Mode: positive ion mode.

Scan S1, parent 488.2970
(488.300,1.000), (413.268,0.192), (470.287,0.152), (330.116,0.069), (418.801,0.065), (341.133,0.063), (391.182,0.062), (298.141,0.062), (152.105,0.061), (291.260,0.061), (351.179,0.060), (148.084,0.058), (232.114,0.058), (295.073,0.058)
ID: Best ion formula, uncertain: C26H43NNaO6+. Estimated probability 0.66. Retention time: 284 s.
Annotated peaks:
488.300: C26H43NNaO6+ (precursor)
470.287: C26H41NNaO5+ loss of H2O
298.141: C16H21NNaO3+
232.114: C8H19NNaO5+

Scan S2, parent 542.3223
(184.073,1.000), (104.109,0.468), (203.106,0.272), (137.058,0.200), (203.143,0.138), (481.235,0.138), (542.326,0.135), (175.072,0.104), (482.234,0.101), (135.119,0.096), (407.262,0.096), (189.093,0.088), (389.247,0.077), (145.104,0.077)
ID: A weak lead: LPC 20:5, C28H48NO7P, [M+H]+. Estimated probability 0.57. Retention time: 350 s.
Annotated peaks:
542.326: C28H49NO7P+ (precursor)
203.143: C14H19O+
203.106: C13H15O2+
189.093: C12H13O2+
184.073: C5H15NO4P+
137.058: C8H9O2+

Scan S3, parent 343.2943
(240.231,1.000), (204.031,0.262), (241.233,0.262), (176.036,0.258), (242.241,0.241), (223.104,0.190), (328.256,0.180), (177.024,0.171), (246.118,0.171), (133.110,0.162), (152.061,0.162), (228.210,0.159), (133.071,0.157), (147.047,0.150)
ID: Best ion formula, uncertain: C19H39N2O3+. Some main peaks are unassigned, so the spectrum may be mixed. Retention time: 304 s.

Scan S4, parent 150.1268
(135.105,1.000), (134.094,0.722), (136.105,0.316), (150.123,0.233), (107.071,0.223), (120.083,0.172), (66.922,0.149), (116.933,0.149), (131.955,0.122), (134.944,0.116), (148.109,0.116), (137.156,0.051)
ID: Best ion formula, uncertain: C10H16N+. A better scan would help confirm this. Some main peaks are unassigned, so the spectrum may be mixed. Retention time: 62 s.

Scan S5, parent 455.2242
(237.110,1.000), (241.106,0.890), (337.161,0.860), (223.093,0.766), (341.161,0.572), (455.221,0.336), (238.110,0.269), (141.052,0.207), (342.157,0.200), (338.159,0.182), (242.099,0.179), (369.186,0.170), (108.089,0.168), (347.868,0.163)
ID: Ion C21H36NaO9+, likely [M+Na]+ of C21H36O9; structure open. A better scan would help confirm this. Estimated probability 0.81. Retention time: 351 s.
Annotated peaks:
455.221: C21H36NaO9+ (precursor)
341.161: C17H25O7+
141.052: C5H10NaO3+

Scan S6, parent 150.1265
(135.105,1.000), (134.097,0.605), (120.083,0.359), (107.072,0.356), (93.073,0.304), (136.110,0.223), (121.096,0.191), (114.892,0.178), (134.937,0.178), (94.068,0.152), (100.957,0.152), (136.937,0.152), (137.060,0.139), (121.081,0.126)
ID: Best ion formula, uncertain: C10H16N+. A better scan would help confirm this. Some main peaks are unassigned, so the spectrum may be mixed. Retention time: 132 s.

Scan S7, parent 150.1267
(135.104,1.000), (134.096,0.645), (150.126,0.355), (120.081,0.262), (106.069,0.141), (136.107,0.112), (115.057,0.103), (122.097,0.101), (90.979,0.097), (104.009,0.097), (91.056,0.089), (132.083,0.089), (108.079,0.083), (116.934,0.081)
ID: The ion is C10H16N+. A better scan would help confirm this. Estimated probability 0.98. Retention time: 166 s.
Annotated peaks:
150.126: C10H16N+ (precursor)
134.096: C9H12N+ loss of CH4
122.097: C8H12N+ loss of C2H4
120.081: C8H10N+ loss of C2H6
108.079: C7H10N+ loss of C3H6

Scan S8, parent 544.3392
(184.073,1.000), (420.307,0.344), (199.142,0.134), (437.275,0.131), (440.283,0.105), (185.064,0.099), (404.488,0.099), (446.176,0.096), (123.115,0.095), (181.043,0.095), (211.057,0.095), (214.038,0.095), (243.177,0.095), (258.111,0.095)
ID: Best ion formula, uncertain: C28H51NO7P+. Estimated probability 0.57. Retention time: 361 s.
Annotated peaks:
440.283: C27H38NO4+
420.307: C25H42NO4+
184.073: C5H15NO4P+
123.115: C9H15+

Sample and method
Study organism: Scleractinia
MS platform: maXis
Preparation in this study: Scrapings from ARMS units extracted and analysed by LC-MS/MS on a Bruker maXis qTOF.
Material: ARMS unit scrapings
Setting: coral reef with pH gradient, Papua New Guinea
Method: maXis qTOF LC-MS
Dataset: Papua New Guinea pH gradient ARMS
MassIVE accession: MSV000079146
